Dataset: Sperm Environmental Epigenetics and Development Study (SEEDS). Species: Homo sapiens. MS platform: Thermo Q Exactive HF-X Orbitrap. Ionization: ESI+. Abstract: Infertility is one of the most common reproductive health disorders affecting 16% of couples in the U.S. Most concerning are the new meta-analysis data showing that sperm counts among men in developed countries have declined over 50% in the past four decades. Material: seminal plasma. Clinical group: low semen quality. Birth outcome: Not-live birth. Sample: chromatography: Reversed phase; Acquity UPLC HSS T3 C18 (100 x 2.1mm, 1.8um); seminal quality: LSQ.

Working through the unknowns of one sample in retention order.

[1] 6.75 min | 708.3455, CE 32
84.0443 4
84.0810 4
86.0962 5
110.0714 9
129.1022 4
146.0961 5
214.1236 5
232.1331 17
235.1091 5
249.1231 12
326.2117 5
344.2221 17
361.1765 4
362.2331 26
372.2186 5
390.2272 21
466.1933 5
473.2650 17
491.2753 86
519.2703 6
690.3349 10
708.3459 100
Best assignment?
Mass differences fit H2O to 690.3349. By mass alone: 146.0961 C10H12N+, 110.0714 C5H8N3+, 86.0962 C5H12N+. Candidate ion formulas, none certain: C33H50N5O12+ 0.11.

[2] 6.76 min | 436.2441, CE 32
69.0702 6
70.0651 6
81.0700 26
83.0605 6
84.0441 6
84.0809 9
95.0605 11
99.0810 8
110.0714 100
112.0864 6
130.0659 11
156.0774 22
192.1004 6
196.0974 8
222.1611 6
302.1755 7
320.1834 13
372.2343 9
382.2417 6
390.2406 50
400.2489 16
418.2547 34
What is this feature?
Ion C22H34N3O6+, likely [M+H]+ of C22H33N3O6; structure open. A better scan would help confirm this. (p = 0.81).
Peak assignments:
- 390.2406 C21H32N3O4+ (loss of CH2O2)
- 302.1755 C18H24NO3+ (loss of C4H10N2O3)
- 222.1611 C12H20N3O+
- 196.0974 C10H14NO3+
- 156.0774 C6H10N3O2+
- 130.0659 C9H8N+
- 112.0864 C5H10N3+
- 110.0714 C5H8N3+
- 99.0810 C6H11O+
- 95.0605 C5H7N2+
- 84.0809 C5H10N+
- 84.0441 C4H6NO+
- 83.0605 C4H7N2+
- 81.0700 C6H9+
- 70.0651 C4H8N+
- 69.0702 C5H9+

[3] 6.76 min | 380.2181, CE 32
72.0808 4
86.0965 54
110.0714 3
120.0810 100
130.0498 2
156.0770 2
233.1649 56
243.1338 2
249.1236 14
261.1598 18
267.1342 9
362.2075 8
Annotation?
Tentatively Leu-Phe-Thr, CC(C)CC(N)C(=O)NC(Cc1ccccc1)C(=O)NC(C(=O)O)C(C)O or a related isomer (C19H29N3O5, [M+H]+). (p = 0.52).
Candidates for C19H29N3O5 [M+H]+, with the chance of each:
- Ile-Phe-Thr, CCC(C)C(N)C(=O)NC(Cc1ccccc1)C(=O)NC(C(=O)O)C(C)O: 0.22
- Leu-Phe-Thr, CC(C)CC(N)C(=O)NC(Cc1ccccc1)C(=O)NC(C(=O)O)C(C)O: 0.19
- none of these: 0.59
Peak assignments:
- 362.2075 C19H28N3O4+ (loss of H2O)
- 267.1342 C13H19N2O4+ (loss of C6H11NO)
- 261.1598 C15H21N2O2+ (loss of C4H9NO3)
- 249.1236 C13H17N2O3+ (loss of C6H13NO2)
- 233.1649 C14H21N2O+ (loss of C5H9NO4)
- 120.0810 C8H10N+
- 86.0965 C5H12N+
- 72.0808 C4H10N+

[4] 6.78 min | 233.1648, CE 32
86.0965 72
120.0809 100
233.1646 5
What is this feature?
Ion C14H21N2O+, likely [M+H]+ of C14H20N2O; structure open. (p = 0.76).
Candidates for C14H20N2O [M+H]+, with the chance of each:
- 2-amino-3-phenyl-1-piperidin-1-ylpropan-1-one, NC(Cc1ccccc1)C(=O)N1CCCCC1: 0.26
- none of these: 0.74
Peak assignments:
- 233.1646 precursor
- 120.0809 C8H10N+ (loss of C6H11NO)
- 86.0965 C5H12N+ (loss of C9H9NO)

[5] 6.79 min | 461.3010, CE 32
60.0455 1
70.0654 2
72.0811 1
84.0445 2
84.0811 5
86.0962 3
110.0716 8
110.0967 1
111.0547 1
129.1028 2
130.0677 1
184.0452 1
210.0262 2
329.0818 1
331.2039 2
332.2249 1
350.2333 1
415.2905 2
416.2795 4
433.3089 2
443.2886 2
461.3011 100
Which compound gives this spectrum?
Ion formula probably C26H41N2O5+. This ion alone may not settle the call. (p = 0.82).
Peak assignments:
- 461.3011 precursor
- 416.2795 C25H38NO4+ (loss of CH3NO)
- 350.2333 C20H32NO4+ (loss of C6H9NO)
- 332.2249 C23H28N2+•
- 129.1028 C6H13N2O+
- 111.0547 C5H7N2O+
- 110.0967 C7H12N+
- 86.0962 C5H12N+
- 84.0811 C5H10N+
- 84.0445 C4H6NO+
- 72.0811 C4H10N+
- 70.0654 C4H8N+

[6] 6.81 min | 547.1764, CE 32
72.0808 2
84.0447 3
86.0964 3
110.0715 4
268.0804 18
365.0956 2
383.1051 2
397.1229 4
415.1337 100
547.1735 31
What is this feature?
Ion formula probably C21H28N6NaO10+. Likely class: Purine nucleosides. (p = 0.69).
Candidates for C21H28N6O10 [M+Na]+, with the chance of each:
- COC(=O)NC(C(=O)OC)C(O)Cc1c(C)nc2n(C)c3c(ncn3C3OC(CO)C(O)C3O)c(=O)n12: 0.47
- none of these: 0.53
Peak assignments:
- 547.1735 precursor
- 415.1337 C16H20N6NaO6+ (loss of C5H8O4)
- 110.0715 C5H8N3+

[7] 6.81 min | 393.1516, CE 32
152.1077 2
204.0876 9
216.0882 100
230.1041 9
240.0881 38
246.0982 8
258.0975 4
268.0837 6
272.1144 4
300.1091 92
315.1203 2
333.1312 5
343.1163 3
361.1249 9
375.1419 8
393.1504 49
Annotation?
[M+H]+ of C16H20N6O6; best candidate, uncertain: COC(=O)NC(C(=O)OC)C(O)Cc1c(C)nc2n(C)c3nc[nH]c3c(=O)n12. (p = 0.67).
Candidates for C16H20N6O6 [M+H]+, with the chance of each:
- COC(=O)NC(C(=O)OC)C(O)Cc1c(C)nc2n(C)c3nc[nH]c3c(=O)n12: 0.67
- COC(=O)NC(CC(O)c1c(C)nc2n(C)c3nc[nH]c3c(=O)n12)C(=O)OC (in silico): 0.03
- none of these: 0.30
Peak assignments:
- 393.1504 precursor
- 375.1419 C16H19N6O5+ (loss of H2O)
- 361.1249 C15H17N6O5+ (loss of CH4O)
- 333.1312 C14H17N6O4+ (loss of C2H4O2)
- 300.1091 C14H14N5O3+ (loss of C2H7NO3)
- 272.1144 C13H14N5O2+ (loss of C3H7NO4)
- 268.0837 C13H10N5O2+ (loss of C3H11NO4)
- 240.0881 C12H10N5O+ (loss of C4H11NO5)
- 230.1041 C11H12N5O+ (loss of C5H9NO5)
- 216.0882 C10H10N5O+ (loss of C6H11NO5)

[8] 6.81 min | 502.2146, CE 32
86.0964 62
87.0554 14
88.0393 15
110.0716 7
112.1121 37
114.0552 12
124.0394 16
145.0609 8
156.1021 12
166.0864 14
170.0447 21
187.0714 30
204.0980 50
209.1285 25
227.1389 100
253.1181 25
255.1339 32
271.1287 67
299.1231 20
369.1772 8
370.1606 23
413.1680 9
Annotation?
Ion C20H32N5O10+, likely [M+H]+ of C20H31N5O10; structure open. (p = 0.80) The spectrum may be mixed.
Peak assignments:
- 413.1680 C17H25N4O8+ (loss of C3H7NO2)
- 370.1606 C16H24N3O7+ (loss of C4H8N2O3)
- 299.1231 C13H19N2O6+
- 271.1287 C12H19N2O5+
- 255.1339 C12H19N2O4+
- 253.1181 C12H17N2O4+
- 227.1389 C11H19N2O3+
- 209.1285 C11H17N2O2+
- 204.0980 C7H14N3O4+
- 187.0714 C7H11N2O4+
- 170.0447 C7H8NO4+
- 166.0864 C9H12NO2+
- 156.1021 C8H14NO2+
- 145.0609 C5H9N2O3+
- 124.0394 C6H6NO2+
- 114.0552 C5H8NO2+
- 112.1121 C7H14N+
- 110.0716 C5H8N3+
- 88.0393 C3H6NO2+
- 87.0554 C3H7N2O+
- 86.0964 C5H12N+

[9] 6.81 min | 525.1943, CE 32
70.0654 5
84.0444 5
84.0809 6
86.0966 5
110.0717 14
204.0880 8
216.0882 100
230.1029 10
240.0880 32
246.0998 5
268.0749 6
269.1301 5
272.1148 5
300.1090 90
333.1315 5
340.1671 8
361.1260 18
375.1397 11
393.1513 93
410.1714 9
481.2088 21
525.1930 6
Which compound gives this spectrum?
[M+H]+ of C21H28N6O10; best candidate, uncertain: COC(=O)NC(C(=O)OC)C(O)Cc1c(C)nc2n(C)c3c(ncn3C3OC(CO)C(O)C3O)c(=O)n12. (p = 0.56).
Candidates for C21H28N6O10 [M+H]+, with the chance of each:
- COC(=O)NC(C(=O)OC)C(O)Cc1c(C)nc2n(C)c3c(ncn3C3OC(CO)C(O)C3O)c(=O)n12: 0.56
- none of these: 0.44
Peak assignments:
- 525.1930 precursor
- 375.1397 C15H23N2O9+ (loss of C6H6N4O)
- 361.1260 C15H17N6O5+ (loss of C6H12O5)
- 340.1671 C19H22N3O3+ (loss of C2H7N3O7)
- 333.1315 C14H17N6O4+ (loss of C7H12O6)
- 272.1148 C13H14N5O2+
- 240.0880 C12H10N5O+
- 216.0882 C10H10N5O+
- 204.0880 C9H10N5O+
- 110.0717 C5H8N3+
- 86.0966 C5H12N+
- 84.0809 C5H10N+
- 84.0444 C4H6NO+
- 70.0654 C4H8N+

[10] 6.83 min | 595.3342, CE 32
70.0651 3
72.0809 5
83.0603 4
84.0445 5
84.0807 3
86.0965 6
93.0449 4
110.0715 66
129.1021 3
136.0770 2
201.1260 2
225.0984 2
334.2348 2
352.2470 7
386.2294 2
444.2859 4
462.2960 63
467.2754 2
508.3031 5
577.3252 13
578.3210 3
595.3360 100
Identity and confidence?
Mass differences fit H2O to 577.3252. Candidate ion formulas, none certain: C29H47N4O9+ 0.74. If right, neutral C29H46N4O9, [M+H]+. Assuming C29H47N4O9+: fragments: 577.3252 C29H45N4O8+, 508.3031 C26H42N3O7+, 462.2960 C25H40N3O5+, 444.2859 C25H38N3O4+, 129.1021 C6H13N2O+, 110.0715 C5H8N3+, 93.0449 C5H5N2+, 86.0965 C5H12N+, 84.0807 C5H10N+, 84.0445 C4H6NO+, 83.0603 C4H7N2+, 72.0809 C4H10N+, 70.0651 C4H8N+.

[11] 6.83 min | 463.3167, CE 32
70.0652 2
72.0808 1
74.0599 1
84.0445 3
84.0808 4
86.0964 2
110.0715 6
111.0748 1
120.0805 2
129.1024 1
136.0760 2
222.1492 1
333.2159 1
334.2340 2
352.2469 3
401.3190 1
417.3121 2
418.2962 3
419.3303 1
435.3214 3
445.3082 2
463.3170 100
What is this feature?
Ion formula probably C26H43N2O5+. (p = 0.81).
Peak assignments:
- 463.3170 precursor
- 445.3082 C26H41N2O4+ (loss of H2O)
- 435.3214 C25H43N2O4+ (loss of CO)
- 418.2962 C25H40NO4+ (loss of CH3NO)
- 417.3121 C25H41N2O3+ (loss of CH2O2)
- 222.1492 C13H20NO2+
- 136.0760 C8H10NO+
- 129.1024 C6H13N2O+
- 120.0805 C8H10N+
- 86.0964 C5H12N+
- 84.0808 C5H10N+
- 84.0445 C4H6NO+
- 74.0599 C3H8NO+
- 72.0808 C4H10N+
- 70.0652 C4H8N+

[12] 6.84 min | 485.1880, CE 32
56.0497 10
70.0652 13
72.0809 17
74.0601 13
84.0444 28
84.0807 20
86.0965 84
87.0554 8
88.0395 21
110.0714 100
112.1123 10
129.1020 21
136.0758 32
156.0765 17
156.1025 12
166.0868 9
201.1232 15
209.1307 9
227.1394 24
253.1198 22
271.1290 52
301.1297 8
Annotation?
Ion formula probably C20H29N4O10+. This ion alone may not settle the call. (p = 0.63) The spectrum may be mixed.
Peak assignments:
- 301.1297 C15H17N4O3+ (loss of C5H12O7)
- 271.1290 C12H19N2O5+
- 227.1394 C11H19N2O3+
- 201.1232 C9H17N2O3+
- 166.0868 C9H12NO2+
- 156.1025 C8H14NO2+
- 156.0765 C6H10N3O2+
- 136.0758 C8H10NO+
- 129.1020 C6H13N2O+
- 112.1123 C7H14N+
- 110.0714 C5H8N3+
- 88.0395 C3H6NO2+
- 87.0554 C3H7N2O+
- 86.0965 C5H12N+
- 84.0807 C5H10N+
- 84.0444 C4H6NO+
- 74.0601 C3H8NO+
- 72.0809 C4H10N+
- 70.0652 C4H8N+
- 56.0497 C3H6N+

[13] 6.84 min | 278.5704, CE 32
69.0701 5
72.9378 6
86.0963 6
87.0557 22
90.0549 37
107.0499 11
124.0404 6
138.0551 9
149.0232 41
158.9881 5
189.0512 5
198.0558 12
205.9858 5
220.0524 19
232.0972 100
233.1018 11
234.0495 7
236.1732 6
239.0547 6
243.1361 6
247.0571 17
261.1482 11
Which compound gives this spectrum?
No annotation. The spectrum may be mixed.

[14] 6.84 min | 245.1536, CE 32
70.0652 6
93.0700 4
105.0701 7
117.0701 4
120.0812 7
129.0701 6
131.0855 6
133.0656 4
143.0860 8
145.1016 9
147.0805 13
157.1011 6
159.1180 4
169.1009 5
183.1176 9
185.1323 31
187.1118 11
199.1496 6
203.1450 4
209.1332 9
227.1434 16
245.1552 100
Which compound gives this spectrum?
Mass differences fit H2O to 227.1434, 2 H2O to 209.1332, C2H4O2 to 185.1323. By mass alone: 169.1009 C13H13+, 157.1011 C12H13+, 145.1016 C11H13+, 143.0860 C11H11+, 131.0855 C10H11+, 129.0701 C10H9+, 117.0701 C9H9+, 105.0701 C8H9+, 93.0700 C7H9+, 70.0652 C4H8N+. Commonly read as 70.0652 (proline immonium), though other structures fit.

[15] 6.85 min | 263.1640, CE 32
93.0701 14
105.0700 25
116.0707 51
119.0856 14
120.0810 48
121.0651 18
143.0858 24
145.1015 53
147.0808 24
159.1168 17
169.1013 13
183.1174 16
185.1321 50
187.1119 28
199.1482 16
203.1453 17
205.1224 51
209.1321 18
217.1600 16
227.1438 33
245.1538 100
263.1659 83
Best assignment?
Mass differences fit H2O to 245.1538, 2 H2O to 227.1438, 3 H2O to 209.1321, CH2O2 + H2O to 199.1482. By mass alone: 159.1168 C12H15+, 145.1015 C11H13+, 143.0858 C11H11+, 121.0651 C8H9O+, 119.0856 C9H11+, 105.0700 C8H9+, 93.0701 C7H9+.
